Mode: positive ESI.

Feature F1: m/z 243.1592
(81.0701,19) C6H9+
(91.0543,9) C7H7+
(93.0699,5) C7H9+
(95.0856,10) C7H11+
(97.0649,5) C6H9O+
(105.0700,14) C8H9+
(107.0856,7) C8H11+
(109.0648,6) C7H9O+
(109.1012,5) C8H13+
(119.0856,12) C9H11+
(121.1013,11) C9H13+
(123.0806,5) C8H11O+
(123.1169,16) C9H15+
(133.1013,10) C10H13+
(147.1169,83) C11H15+
(151.1119,9) C10H15O+
(157.1013,13) C12H13+
(165.1276,42) C11H17O+
(169.1013,26)
(175.1119,23) C12H15O+
(183.1171,5)
(183.1380,14) C11H19O2+
(193.1224,24) C12H17O2+
(201.1275,5)
(211.1327,17) C12H19O3+
(225.1485,5) C13H21O3+
(226.0815,8)
(229.1437,100) C12H21O4+
Annotation: A weak lead: FA 12:2;O2 methyl ester, C13H22O4, [M+H]+. Retention time: 9.1 min.

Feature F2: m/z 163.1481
(79.0545,19) C6H7+
(81.0701,28) C6H9+
(83.0857,6) C6H11+
(89.0599,7)
(91.0544,30) C7H7+
(93.0700,36) C7H9+
(95.0492,6)
(95.0856,29) C7H11+
(105.0336,89)
(105.0701,5) C8H9+
(107.0493,2)
(107.0856,60) C8H11+
(116.0621,2)
(117.0700,7)
(119.0856,4) C9H11+
(121.0649,3)
(121.1013,49) C9H13+
(131.0856,20)
(135.0805,15)
(135.1169,13) C10H15+
(145.0649,3)
(145.1012,8)
(163.1483,100) C12H19+ precursor
Annotation: The ion is C12H19+. Possibly formed in the source. Retention time: 9.2 min.

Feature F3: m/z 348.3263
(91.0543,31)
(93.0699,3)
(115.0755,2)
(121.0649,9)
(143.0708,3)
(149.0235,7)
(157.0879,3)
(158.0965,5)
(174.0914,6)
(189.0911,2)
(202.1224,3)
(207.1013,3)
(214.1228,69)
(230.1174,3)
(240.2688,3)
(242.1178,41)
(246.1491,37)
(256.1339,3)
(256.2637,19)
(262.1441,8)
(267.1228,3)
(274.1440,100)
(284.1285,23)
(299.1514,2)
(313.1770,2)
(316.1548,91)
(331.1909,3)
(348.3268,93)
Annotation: Tentative composition C23H42NO+. A better scan would help confirm this. Some main peaks are unassigned, so the spectrum may be mixed. Retention time: 8.9 min.

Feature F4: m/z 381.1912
(83.0493,77) C5H7O+
(95.0491,46) C6H7O+
(107.0856,61) C8H11+
(109.0648,50) C7H9O+
(119.0856,57) C9H11+
(121.1013,44) C9H13+
(123.0806,48) C8H11O+
(135.0806,45) C9H11O+
(145.1013,48) C11H13+
(149.0962,45) C10H13O+
(157.1013,43) C12H13+
(159.1169,47) C12H15+
(161.0964,43) C11H13O+
(173.0962,46) C12H13O+
(187.1120,44) C13H15O+
(210.1854,60)
(215.1071,52) C14H15O2+
(229.1223,62) C15H17O2+
(243.1382,60) C16H19O2+
(257.1175,78)
(271.1329,58) C17H19O3+
(275.1278,100) C16H19O4+
(285.1485,44) C18H21O3+
(289.1433,70) C17H21O4+
(303.1590,46) C18H23O4+
(317.1382,60) C18H21O5+
(331.1535,45) C19H23O5+
(349.1644,65) C19H25O6+
Annotation: Ion C20H29O7+, likely [M+H]+ of C20H28O7; structure open. Retention time: 9.0 min.

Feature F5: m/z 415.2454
(81.0701,20) C6H9+
(83.0857,54) C6H11+
(93.0700,28) C7H9+
(95.0857,21) C7H11+
(97.0650,19) C6H9O+
(98.9843,67) H4O4P+
(101.0963,50) C6H13O+
(107.0857,26) C8H11+
(109.0650,25) C7H9O+
(109.1013,19) C8H13+
(119.0857,19) C9H11+
(121.1012,19) C9H13+
(123.0806,18) C8H11O+
(125.0000,82) C2H6O4P+
(125.0599,19) C7H9O2+
(133.1013,20) C10H13+
(135.0806,19) C9H11O+
(143.0105,75) C2H8O5P+
(145.1013,19) C11H13+
(181.1225,35) C11H17O2+
(182.1261,32)
(199.0733,97) C6H16O5P+
(225.0892,100) C8H18O5P+
(243.0997,80) C8H20O6P+
(299.1622,25) C12H28O6P+
(315.1575,24) C12H28O7P+
(350.7424,30)
(415.2475,26) C18H40O8P+ precursor
Annotation: [M+H]+ of C18H39O8P; probably bis(2-butoxyethyl) 2-(3-hydroxybutoxy)ethyl phosphate, CCCCOCCOP(=O)(OCCOCCCC)OCCOCCC(C)O or a near isomer. Likely class: Organic phosphoric acids and derivatives. Retention time: 9.0 min.
Ranked candidates for C18H39O8P [M+H]+: bis(2-butoxyethyl) 2-(3-hydroxybutoxy)ethyl phosphate, CCCCOCCOP(=O)(OCCOCCCC)OCCOCCC(C)O: 0.18; bis(2-butoxyethyl) 2-(4-hydroxybutoxy)ethyl phosphate, CCCCOCCOP(=O)(OCCOCCCC)OCCOCCCCO: 0.05; something else: 0.77

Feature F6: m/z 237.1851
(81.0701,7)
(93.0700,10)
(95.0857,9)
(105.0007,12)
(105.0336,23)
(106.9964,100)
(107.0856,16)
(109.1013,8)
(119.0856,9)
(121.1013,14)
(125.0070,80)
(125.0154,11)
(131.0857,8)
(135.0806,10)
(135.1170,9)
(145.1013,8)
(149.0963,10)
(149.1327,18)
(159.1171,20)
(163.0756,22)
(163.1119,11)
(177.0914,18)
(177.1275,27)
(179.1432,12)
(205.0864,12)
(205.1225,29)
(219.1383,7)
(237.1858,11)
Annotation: Tentative composition C15H25O2+. Some main peaks are unassigned, so the spectrum may be mixed. Retention time: 8.9 min.

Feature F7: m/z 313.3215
(91.0543,14) C7H7+
(92.0576,7)
(93.0699,6) C7H9+
(95.0856,7) C7H11+
(107.0856,9) C8H11+
(109.0650,6) C7H9O+
(109.1013,8) C8H13+
(119.0857,9) C9H11+
(121.1012,7) C9H13+
(123.0806,6) C8H11O+
(127.1119,16) C8H15O+
(128.1153,10)
(133.1012,10) C10H13+
(142.1592,36) C9H20N+
(147.1171,6) C11H15+
(161.0963,10)
(172.1697,45) C10H22NO+
(175.1119,8)
(189.0912,9)
(203.1069,9)
(203.1433,6)
(217.1590,10)
(221.1173,17)
(235.1694,9)
(249.1120,7)
(263.1642,15)
(281.1387,6)
(313.3231,100) C19H41N2O+ precursor
Annotation: Tentative composition C19H41N2O+. Retention time: 9.4 min.

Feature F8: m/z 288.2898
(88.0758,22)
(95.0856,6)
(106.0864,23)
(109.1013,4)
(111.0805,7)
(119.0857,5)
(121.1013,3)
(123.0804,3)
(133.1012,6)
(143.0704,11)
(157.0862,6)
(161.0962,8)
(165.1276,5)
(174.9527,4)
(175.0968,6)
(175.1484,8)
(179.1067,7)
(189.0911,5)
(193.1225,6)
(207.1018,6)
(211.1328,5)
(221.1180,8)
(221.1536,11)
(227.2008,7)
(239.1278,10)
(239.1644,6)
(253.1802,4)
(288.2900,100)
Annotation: Tentative composition C17H38NO2+. Retention time: 9.0 min.

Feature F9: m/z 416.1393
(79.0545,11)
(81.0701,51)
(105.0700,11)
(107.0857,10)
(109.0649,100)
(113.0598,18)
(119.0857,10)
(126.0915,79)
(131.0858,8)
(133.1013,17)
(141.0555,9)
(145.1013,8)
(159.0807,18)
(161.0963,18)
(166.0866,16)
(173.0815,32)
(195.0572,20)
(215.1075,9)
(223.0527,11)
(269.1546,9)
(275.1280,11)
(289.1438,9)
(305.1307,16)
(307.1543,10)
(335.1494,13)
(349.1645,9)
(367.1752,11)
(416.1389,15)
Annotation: Low-mass fragments fit 173.0815 C8H13O4+, 166.0866 C9H12NO2+, 145.1013 C11H13+, 133.1013 C10H13+, 131.0858 C10H11+, 126.0915 C7H12NO+, 119.0857 C9H11+, 113.0598 C6H9O2+, 109.0649 C7H9O+, 107.0857 C8H11+, 105.0700 C8H9+, 81.0701 C6H9+, 79.0545 C6H7+. Retention time: 9.3 min.

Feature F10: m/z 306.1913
(81.0700,3)
(83.0493,3)
(95.0856,3)
(97.0649,7) C6H9O+
(109.1013,3)
(111.0441,17) C6H7O2+
(115.0754,20) C6H11O2+
(119.0857,4)
(129.0547,7) C6H9O3+
(129.0910,100) C7H13O2+
(137.0962,6) C9H13O+
(143.0704,14) C7H11O3+
(147.0805,2)
(151.0755,3)
(161.0810,14) C7H13O4+
(165.0912,9) C10H13O2+
(169.1224,2)
(183.1018,3)
(193.0861,4) C11H13O3+
(197.1172,4) C11H17O3+
(207.1379,3)
(225.1120,5) C12H17O4+
(229.1421,3)
(239.1642,3)
(257.1394,5) C13H21O5+
(275.1492,13) C13H23O6+
Annotation: [M+NH4]+ of C14H24O6; a weak lead is 6-O-(6-methoxy-6-oxohexyl) 1-O-methyl hexanedioate, COC(=O)CCCCCOC(=O)CCCCC(=O)OC or something close to it. Retention time: 9.1 min.
Ranked candidates for C14H24O6 [M+NH4]+: 6-O-(6-methoxy-6-oxohexyl) 1-O-methyl hexanedioate, COC(=O)CCCCCOC(=O)CCCCC(=O)OC: 0.27; something else: 0.73

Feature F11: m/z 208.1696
(79.0545,24) C6H7+
(81.0702,41) C6H9+
(82.0654,14) C5H8N+
(83.0858,10) C6H11+
(84.0810,13) C5H10N+
(84.9599,38)
(93.0700,36) C7H9+
(95.0492,17) C6H7O+
(95.0856,28) C7H11+
(96.0809,24) C6H10N+
(98.0964,9) C6H12N+
(105.0700,9) C8H9+
(107.0856,37) C8H11+
(110.0966,28) C7H12N+
(120.0889,10)
(121.1012,24) C9H13+
(124.1122,33) C8H14N+
(131.0854,8) C10H11+
(134.1052,12)
(138.1278,22) C9H16N+
(143.9968,18)
(148.0843,12)
(148.1206,15)
(152.1070,17) C9H14NO+
(173.1326,11) C13H17+
(176.0793,23)
(180.1748,100) C12H22N+
(208.1693,43) C13H22NO+ precursor
Annotation: Tentative composition C13H22NO+. Retention time: 9.2 min.
Ranked candidates for C13H23NO2 [M+H-H2O]+: 12-cyanododecanoic acid, N#CCCCCCCCCCCCC(=O)O: 0.11; something else: 0.89

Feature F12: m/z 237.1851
(95.0492,21) C6H7O+
(95.0856,28) C7H11+
(107.0856,38) C8H11+
(109.0286,20) C6H5O2+
(109.1013,43) C8H13+
(111.0806,20) C7H11O+
(119.0857,22) C9H11+
(121.1013,47) C9H13+
(125.0961,17) C8H13O+
(133.1013,15) C10H13+
(135.1169,24) C10H15+
(137.0962,44) C9H13O+
(145.1013,24)
(151.1119,38) C10H15O+
(153.0911,15) C9H13O2+
(159.1170,33) C12H15+
(161.1326,35) C12H17+
(163.1119,60) C11H15O+
(175.1483,21) C13H19+
(177.1276,42) C12H17O+
(177.1638,35) C13H21+
(179.1432,39) C12H19O+
(191.1068,17)
(195.1017,100)
(201.1639,22) C15H21+
(205.1223,22)
(219.1746,47) C15H23O+
(237.1851,87) C15H25O2+ precursor
Annotation: The ion is C15H25O2+. Retention time: 9.4 min.

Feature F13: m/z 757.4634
(81.0699,1)
(91.0543,1)
(93.0699,1)
(95.0494,1) C6H7O+
(95.0855,1)
(96.0809,1)
(98.0966,1) C6H12N+
(105.0697,1)
(110.0964,1)
(112.1122,2) C7H14N+
(119.0855,1)
(121.0649,1)
(123.0804,1)
(133.1014,1)
(135.0808,1)
(136.1123,1)
(145.1014,1)
(230.1912,1)
(230.2482,2) C14H32NO+
(248.2009,3) C16H26NO+
(308.2222,1)
(643.4117,2) C40H55N2O5+
(661.4219,4) C40H57N2O6+
(679.4326,12) C40H59N2O7+
(697.4427,29) C40H61N2O8+
(721.4415,1)
(739.4530,9) C42H63N2O9+
(757.4639,100) C42H65N2O10+ precursor
Annotation: Ion C42H65N2O10+, likely [M+H]+ of C42H64N2O10; structure open. Retention time: 9.2 min.
Ranked candidates for C42H64N2O10 [M+H]+: CNCCNCC1(O)C2OC(=O)C=C2C2C(CC3(O)C2(C)CCC2C3(O)CC3CC(C(C)C4CCCC4)CCC4C(O)CCC2(C=O)C34OC(C)=O)C1O (in silico): 0.05; CNCCNCC1(O)C2OC(=O)C=C2C2C(CC3(OC(C)=O)C2(C)CCC2C3(O)CC3CC(C(C)C4CCCC4)CCC4C(O)CCC2(C=O)C34O)C1O (in silico): 0.03; CNCCNCC1(O)C2OC(=O)C=C2C2C(CC3(O)C2(C)CCC2C3(O)CC3CC(C(C)C4CCCC4)CCC4C(OC(C)=O)CCC2(C=O)C34O)C1O (in silico): 0.03; something else: 0.89

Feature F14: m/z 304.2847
(81.0702,5) C6H9+
(88.0758,7) C4H10NO+
(95.0856,8) C7H11+
(107.0856,5) C8H11+
(109.1013,15) C8H13+
(111.0805,6) C7H11O+
(115.0755,8) C6H11O2+
(121.1013,5) C9H13+
(122.0812,7) C4H12NO3+
(127.1118,27) C8H15O+
(129.0910,6) C7H13O2+
(135.1169,6) C10H15+
(149.1327,5) C11H17+
(159.1168,4)
(167.1431,5) C11H19O+
(177.0912,4)
(177.1274,8)
(195.1014,4)
(195.1383,6)
(201.1638,4)
(209.1537,8)
(223.1328,8)
(237.1492,4)
(237.1851,5)
(255.1227,4)
(255.1591,9)
(256.2636,35) C16H34NO+
(304.2847,100) C17H38NO3+ precursor
Annotation: Tentative composition C17H38NO3+. Retention time: 9.3 min.

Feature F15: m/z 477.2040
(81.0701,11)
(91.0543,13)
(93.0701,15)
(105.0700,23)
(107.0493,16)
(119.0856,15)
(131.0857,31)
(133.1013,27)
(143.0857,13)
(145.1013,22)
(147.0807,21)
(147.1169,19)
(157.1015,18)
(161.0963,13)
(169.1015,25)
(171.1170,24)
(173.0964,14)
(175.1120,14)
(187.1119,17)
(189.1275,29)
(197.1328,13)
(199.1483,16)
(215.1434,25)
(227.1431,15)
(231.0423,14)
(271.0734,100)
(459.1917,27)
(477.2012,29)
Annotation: Formula candidates: C25H34O7P+ (score 0.88, explains 95%). Top candidate: [M+H]+ of C25H33O7P. If C25H34O7P+: fragment formulas: 271.0734 C12H16O5P+, 231.0423 C9H12O5P+, 227.1431 C16H19O+, 215.1434 C15H19O+, 199.1483 C15H19+, 197.1328 C15H17+, 189.1275 C13H17O+, 187.1119 C13H15O+, 175.1120 C12H15O+, 173.0964 C12H13O+, 171.1170 C13H15+, 169.1015 C13H13+, 161.0963 C11H13O+, 157.1015 C12H13+, 147.1169 C11H15+, 147.0807 C10H11O+, 145.1013 C11H13+, 143.0857 C11H11+, 133.1013 C10H13+, 131.0857 C10H11+, 119.0856 C9H11+, 107.0493 C7H7O+, 105.0700 C8H9+, 93.0701 C7H9+, 91.0543 C7H7+, 81.0701 C6H9+. Retention time: 9.0 min.

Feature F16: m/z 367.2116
(79.0545,3)
(81.0700,4)
(83.0857,7) C6H11+
(91.0543,3)
(93.0700,17) C7H9+
(95.0492,13) C6H7O+
(95.0856,12) C7H11+
(97.0649,9) C6H9O+
(107.0856,2)
(109.0649,7) C7H9O+
(111.0805,40) C7H11O+
(119.0855,2)
(121.0649,6) C8H9O+
(125.0962,7) C8H13O+
(139.0754,100) C8H11O2+
(143.0856,2)
(145.1011,4) C11H13+
(153.0911,2)
(157.0861,3)
(159.1171,2)
(171.1017,74) C9H15O3+
(187.1121,2)
(215.1071,2)
(219.1379,3)
(243.1380,3)
(285.1485,3)
(303.1590,2)
(317.1747,3)
Annotation: Ion C20H31O6+, likely [M+H]+ of C20H30O6; structure open. Retention time: 8.8 min.

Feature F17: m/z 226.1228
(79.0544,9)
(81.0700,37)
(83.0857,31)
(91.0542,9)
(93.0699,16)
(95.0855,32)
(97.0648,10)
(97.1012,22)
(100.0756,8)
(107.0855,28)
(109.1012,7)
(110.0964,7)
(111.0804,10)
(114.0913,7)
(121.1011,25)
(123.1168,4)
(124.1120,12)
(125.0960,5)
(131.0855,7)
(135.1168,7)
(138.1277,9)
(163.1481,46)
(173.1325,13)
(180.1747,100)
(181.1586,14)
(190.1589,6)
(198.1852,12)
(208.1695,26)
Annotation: The ion is C15H16NO+. Retention time: 9.2 min.

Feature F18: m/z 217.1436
(79.0545,8) C6H7+
(81.0701,5) C6H9+
(83.0857,16) C6H11+
(93.0700,7) C7H9+
(97.1012,71) C7H13+
(107.0856,31) C8H11+
(111.0805,3)
(117.0698,2)
(125.0961,100) C8H13O+
(135.0804,26) C9H11O+
(143.1066,2)
(153.0911,20) C9H13O2+
(157.1224,9) C9H17O2+
(171.1017,5) C9H15O3+
(185.1172,7) C10H17O3+
(203.1278,56) C10H19O4+
Annotation: [M+H]+ of C11H20O4, probably Dimethyl azelate, COC(=O)CCCCCCCC(=O)OC. Likely class: Fatty Acyls. Retention time: 9.4 min.
Ranked candidates for C11H20O4 [M+H]+: Dimethyl azelate, COC(=O)CCCCCCCC(=O)OC: 0.71; 10-Methoxy-10-oxodecanoic acid, COC(=O)CCCCCCCCC(=O)O: 0.04; something else: 0.25

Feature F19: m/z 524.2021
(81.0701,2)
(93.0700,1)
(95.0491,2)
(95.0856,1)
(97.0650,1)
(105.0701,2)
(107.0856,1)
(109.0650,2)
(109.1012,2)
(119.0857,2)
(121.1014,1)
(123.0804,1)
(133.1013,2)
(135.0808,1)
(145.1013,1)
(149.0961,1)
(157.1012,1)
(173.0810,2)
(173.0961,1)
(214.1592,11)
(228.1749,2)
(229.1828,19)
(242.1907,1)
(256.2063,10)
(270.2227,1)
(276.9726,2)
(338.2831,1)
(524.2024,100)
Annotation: Low-mass fragments fit 173.0810 C8H13O4+, 157.1012 C12H13+, 149.0961 C10H13O+, 145.1013 C11H13+, 135.0808 C9H11O+, 133.1013 C10H13+, 123.0804 C8H11O+, 121.1014 C9H13+, 119.0857 C9H11+, 109.1012 C8H13+, 109.0650 C7H9O+, 107.0856 C8H11+, 105.0701 C8H9+, 97.0650 C6H9O+, 95.0856 C7H11+, 95.0491 C6H7O+, 93.0700 C7H9+, 81.0701 C6H9+. Retention time: 8.9 min.

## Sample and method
Mass spectrometer: Q Exactive
Study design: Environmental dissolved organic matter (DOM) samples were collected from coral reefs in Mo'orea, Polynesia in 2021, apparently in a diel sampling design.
Material: DOM standard
Run type: standard
Project: Moorea2021 Diel PearlJam Recharge
Accession: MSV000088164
